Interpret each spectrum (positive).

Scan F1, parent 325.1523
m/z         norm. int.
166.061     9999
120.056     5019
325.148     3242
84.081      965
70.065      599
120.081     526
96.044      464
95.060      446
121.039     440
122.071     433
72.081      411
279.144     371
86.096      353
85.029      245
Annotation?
Best ion formula, uncertain: C17H22N2NaO3+. This ion alone may not settle the call. Retention 3.2 min.

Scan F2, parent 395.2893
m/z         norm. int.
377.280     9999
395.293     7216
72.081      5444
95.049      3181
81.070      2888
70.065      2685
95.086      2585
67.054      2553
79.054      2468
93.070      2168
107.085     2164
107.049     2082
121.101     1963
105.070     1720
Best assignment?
Best ion formula, uncertain: C22H39N2O4+. This scan alone may not settle the call. Retention 4.5 min.
Fragment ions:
  395.293 = precursor
  377.280 = C22H37N2O3+ (loss of H2O)
  121.101 = C9H13+
  107.085 = C8H11+
  107.049 = C7H7O+
  105.070 = C8H9+
  95.086 = C7H11+
  95.049 = C6H7O+
  93.070 = C7H9+
  81.070 = C6H9+
  79.054 = C6H7+
  72.081 = C4H10N+
  70.065 = C4H8N+
  67.054 = C5H7+

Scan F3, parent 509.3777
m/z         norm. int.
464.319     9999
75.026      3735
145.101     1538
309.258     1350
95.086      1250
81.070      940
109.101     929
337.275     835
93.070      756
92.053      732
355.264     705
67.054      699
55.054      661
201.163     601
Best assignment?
Best ion formula, uncertain: C29H53N2O3S+. This ion alone may not settle the call. Retention 6.7 min.
Fragment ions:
  464.319 = C27H46NO3S+ (loss of C2H7N)
  201.163 = C15H21+
  145.101 = C11H13+
  109.101 = C8H13+
  95.086 = C7H11+
  93.070 = C7H9+
  92.053 = C3H10NS+
  81.070 = C6H9+
  75.026 = C3H7S+
  67.054 = C5H7+
  55.054 = C4H7+

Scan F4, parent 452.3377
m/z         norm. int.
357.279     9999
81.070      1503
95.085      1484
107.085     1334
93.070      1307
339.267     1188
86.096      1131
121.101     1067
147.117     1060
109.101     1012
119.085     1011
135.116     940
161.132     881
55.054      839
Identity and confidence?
[M+NH4]+ of C26H42O5; a weak lead is CC(=O)OC1CC2CC(O)CCC2(C)C2CCC3(C)C(C(C)CCC(=O)O)CCC3C12 or something close to it. Likely class: Steroids and steroid derivatives. Retention 7.5 min.
Candidates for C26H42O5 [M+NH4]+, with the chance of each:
  CC(=O)OC1CC2C(CCC3CC(O)CCC32C)C2CCC(C(C)CCC(=O)O)C12C, p=0.15
  CC(=O)OC1CC2CC(O)CCC2(C)C2CCC3(C)C(C(C)CCC(=O)O)CCC3C12, p=0.14
  CC(=O)OC1CCC2(C)C(C1)CC(O)C1C2CCC2(C)C(C(C)CCC(=O)O)CCC12, p=0.05
  CC(=O)OC1CCC2(C)C(CCC3C2CC(O)C2(C)C(C(C)CCC(=O)O)CCC32)C1, p=0.05
  CC(=O)OC1CCC2(C)C3CCC4(C)C(C(C)CCC(=O)O)CCC4C3CCC2(O)C1, p=0.04
  other, p=0.57
Fragment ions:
  357.279 = C24H37O2+ (loss of C2H9NO3)
  339.267 = C24H35O+
  161.132 = C12H17+
  147.117 = C11H15+
  135.116 = C10H15+
  121.101 = C9H13+
  119.085 = C9H11+
  109.101 = C8H13+
  107.085 = C8H11+
  95.085 = C7H11+
  93.070 = C7H9+
  81.070 = C6H9+
  55.054 = C4H7+

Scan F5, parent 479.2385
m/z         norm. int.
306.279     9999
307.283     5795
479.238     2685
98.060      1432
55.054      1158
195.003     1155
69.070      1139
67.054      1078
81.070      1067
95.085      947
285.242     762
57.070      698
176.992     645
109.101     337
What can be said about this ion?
The ion is C20H41NaO9P+. This ion alone may not settle the call. Retention 8.3 min.

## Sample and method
Species: Mus musculus
MS platform: Q Exactive
Preparation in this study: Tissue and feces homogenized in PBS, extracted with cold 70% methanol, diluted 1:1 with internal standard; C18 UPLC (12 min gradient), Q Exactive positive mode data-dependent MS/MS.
Genotype: Baat knockout
Extract: 70% methanol
Material: feces
Study: BAAT knockout mouse metabolome
